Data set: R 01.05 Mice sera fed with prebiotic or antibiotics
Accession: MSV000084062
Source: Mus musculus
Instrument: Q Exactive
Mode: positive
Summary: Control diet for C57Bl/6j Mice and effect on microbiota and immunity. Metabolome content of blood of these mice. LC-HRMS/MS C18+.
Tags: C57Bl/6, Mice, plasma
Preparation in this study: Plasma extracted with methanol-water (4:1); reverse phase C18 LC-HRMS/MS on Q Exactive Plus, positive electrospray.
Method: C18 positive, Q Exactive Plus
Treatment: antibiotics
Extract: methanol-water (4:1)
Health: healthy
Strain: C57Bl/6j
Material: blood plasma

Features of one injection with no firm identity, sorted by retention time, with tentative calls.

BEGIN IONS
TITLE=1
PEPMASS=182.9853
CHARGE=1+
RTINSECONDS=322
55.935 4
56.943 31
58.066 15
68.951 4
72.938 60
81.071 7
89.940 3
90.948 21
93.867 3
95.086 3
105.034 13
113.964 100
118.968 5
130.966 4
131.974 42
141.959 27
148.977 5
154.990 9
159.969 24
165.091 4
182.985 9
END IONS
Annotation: Likely inorganic or metal-containing ion.

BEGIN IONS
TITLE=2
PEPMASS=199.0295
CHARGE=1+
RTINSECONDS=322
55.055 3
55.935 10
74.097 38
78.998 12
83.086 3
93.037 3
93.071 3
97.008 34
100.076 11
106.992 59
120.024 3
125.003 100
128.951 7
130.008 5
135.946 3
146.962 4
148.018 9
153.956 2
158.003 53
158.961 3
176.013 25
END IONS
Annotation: No annotation.

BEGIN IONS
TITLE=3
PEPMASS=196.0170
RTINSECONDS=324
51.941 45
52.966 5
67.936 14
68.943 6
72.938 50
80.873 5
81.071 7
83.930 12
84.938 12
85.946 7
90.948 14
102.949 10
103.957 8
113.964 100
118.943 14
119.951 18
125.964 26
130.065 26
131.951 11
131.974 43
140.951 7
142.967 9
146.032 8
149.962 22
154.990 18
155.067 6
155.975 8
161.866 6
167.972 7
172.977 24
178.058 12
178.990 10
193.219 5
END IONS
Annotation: Likely inorganic or metal-containing ion.

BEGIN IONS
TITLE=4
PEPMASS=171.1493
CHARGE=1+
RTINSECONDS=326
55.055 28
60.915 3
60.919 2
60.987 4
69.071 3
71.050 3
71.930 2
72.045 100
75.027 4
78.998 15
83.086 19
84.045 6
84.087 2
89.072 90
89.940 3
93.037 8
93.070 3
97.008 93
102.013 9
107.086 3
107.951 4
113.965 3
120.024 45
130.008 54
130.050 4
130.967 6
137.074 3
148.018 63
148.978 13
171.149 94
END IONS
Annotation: C9H19N2O+; most likely C9H18N2O as [M+H]+. No structure assigned.

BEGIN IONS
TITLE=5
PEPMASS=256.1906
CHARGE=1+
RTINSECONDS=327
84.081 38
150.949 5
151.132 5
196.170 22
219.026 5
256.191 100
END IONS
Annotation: C14H26NO3+; most likely C14H25NO3 as [M+H]+. No structure assigned.
Annotated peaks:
- 84.081 C5H10N+
- 196.170 C12H22NO+ (C2H4O2 lost)
- 256.191 C14H26NO3+ (precursor)
Structure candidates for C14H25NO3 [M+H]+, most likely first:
- 2-[1-[1-(oxolan-3-yl)propyl]piperidin-2-yl]acetic acid, CCC(C1CCOC1)N1CCCCC1CC(=O)O 7%
- 2-(1-heptanoylpiperidin-2-yl)acetic acid, CCCCCCC(=O)N1CCCCC1CC(=O)O 5%
- something else 88%

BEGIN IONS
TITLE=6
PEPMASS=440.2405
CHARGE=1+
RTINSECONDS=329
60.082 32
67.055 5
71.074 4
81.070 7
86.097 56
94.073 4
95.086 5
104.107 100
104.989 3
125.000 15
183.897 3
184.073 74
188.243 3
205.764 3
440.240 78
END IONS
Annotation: Tentatively the lipid PC 11:0 (C19H38NO8P, [M+H]+).
Annotated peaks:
- 60.082 C3H10N+
- 67.055 C5H7+
- 81.070 C6H9+
- 86.097 C5H12N+
- 95.086 C7H11+
- 104.107 C5H14NO+
- 125.000 C2H6O4P+
- 184.073 C5H15NO4P+
- 440.240 C19H39NO8P+ (precursor)

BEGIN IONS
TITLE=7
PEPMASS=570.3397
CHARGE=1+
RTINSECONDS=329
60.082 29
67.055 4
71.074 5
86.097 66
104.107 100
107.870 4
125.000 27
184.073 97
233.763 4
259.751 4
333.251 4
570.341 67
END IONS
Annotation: Tentatively the lipid LPC 18:1;O3 (C26H52NO10P, [M+H]+). Another ion of the same compound would help confirm this.
Annotated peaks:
- 60.082 C3H10N+
- 86.097 C5H12N+
- 104.107 C5H14NO+
- 125.000 C2H6O4P+
- 184.073 C5H15NO4P+
- 570.341 C26H53NO10P+ (precursor)

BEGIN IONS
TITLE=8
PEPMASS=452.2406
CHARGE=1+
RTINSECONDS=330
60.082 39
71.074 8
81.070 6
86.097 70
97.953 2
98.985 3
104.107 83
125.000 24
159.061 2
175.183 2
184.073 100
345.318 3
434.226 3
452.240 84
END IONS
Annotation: C20H39NO8P+; most likely C20H38NO8P as [M+H]+. No structure assigned. Class: Glycerophospholipids.
Annotated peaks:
- 60.082 C3H10N+
- 81.070 C6H9+
- 86.097 C5H12N+
- 104.107 C5H14NO+
- 125.000 C2H6O4P+
- 184.073 C5H15NO4P+
- 452.240 C20H39NO8P+ (precursor)

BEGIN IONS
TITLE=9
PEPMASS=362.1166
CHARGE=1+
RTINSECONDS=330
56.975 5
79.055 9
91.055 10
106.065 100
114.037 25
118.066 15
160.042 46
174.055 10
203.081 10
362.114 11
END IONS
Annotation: [M+H]+ of C17H19N3O4S, probably Metampicillin, C=NC(C(O)=NC1C(=O)N2C1SC(C)(C)C2C(=O)O)c1ccccc1. Class: Peptidomimetics.
Annotated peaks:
- 79.055 C6H7+ from *c1ccccc1
- 91.055 C7H7+ benzyl/tropylium
- 106.065 C7H8N+
- 114.037 C5H8NS+
- 118.066 C8H8N+ from *C(N=C)c1ccccc1
- 160.042 C6H10NO2S+
- 174.055 C10H8NO2+
Structure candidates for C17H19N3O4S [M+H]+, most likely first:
- Metampicillin, C=NC(C(O)=NC1C(=O)N2C1SC(C)(C)C2C(=O)O)c1ccccc1 86%
- something else 14%

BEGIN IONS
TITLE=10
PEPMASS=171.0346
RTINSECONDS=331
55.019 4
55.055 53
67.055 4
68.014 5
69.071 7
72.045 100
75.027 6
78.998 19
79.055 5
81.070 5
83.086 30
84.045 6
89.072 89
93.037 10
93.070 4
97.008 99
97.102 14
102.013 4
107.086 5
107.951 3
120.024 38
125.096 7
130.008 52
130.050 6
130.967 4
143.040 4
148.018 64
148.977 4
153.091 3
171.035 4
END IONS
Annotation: Fragments with one fitting formula: 84.045 C4H6NO+, 55.055 C4H7+.

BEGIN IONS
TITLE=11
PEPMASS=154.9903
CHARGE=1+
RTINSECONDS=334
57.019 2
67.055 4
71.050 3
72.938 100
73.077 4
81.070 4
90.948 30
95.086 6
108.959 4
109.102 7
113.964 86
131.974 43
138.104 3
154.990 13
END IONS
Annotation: Likely inorganic or metal-containing ion.

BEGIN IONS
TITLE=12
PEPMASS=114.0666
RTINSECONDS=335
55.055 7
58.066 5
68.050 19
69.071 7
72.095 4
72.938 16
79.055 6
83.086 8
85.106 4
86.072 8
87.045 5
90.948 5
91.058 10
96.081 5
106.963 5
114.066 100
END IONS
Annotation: Composition C4H8N3O+; not identified further. This scan alone may not settle the call.

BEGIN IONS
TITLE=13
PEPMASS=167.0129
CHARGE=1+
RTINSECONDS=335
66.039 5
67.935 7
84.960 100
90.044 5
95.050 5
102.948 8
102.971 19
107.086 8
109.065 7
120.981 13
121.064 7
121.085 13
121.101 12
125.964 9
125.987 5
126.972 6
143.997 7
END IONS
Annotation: Likely inorganic or metal-containing ion.

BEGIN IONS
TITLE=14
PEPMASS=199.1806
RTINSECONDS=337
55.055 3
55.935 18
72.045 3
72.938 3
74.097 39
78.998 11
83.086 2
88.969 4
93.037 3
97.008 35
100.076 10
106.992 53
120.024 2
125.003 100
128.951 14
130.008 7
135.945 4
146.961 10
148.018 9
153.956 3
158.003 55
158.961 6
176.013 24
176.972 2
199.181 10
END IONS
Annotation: Ion formula probably C11H23N2O+. This scan alone may not settle the call. Some main peaks are unassigned, so the spectrum may be mixed.

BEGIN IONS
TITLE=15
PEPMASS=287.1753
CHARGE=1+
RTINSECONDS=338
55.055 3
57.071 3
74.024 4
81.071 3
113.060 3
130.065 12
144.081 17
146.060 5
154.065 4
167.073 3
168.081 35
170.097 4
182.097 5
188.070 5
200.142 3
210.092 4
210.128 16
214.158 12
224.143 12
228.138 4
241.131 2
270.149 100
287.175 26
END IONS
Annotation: Composition C17H23N2O2+; not identified further.

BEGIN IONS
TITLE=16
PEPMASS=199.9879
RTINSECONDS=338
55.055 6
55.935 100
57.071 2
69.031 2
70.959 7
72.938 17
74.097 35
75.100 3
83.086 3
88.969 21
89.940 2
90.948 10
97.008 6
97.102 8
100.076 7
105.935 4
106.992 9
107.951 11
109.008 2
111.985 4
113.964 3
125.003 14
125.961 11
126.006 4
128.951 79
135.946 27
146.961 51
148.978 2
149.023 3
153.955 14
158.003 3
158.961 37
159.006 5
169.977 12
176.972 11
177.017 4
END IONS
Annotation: Likely inorganic or metal-containing ion.
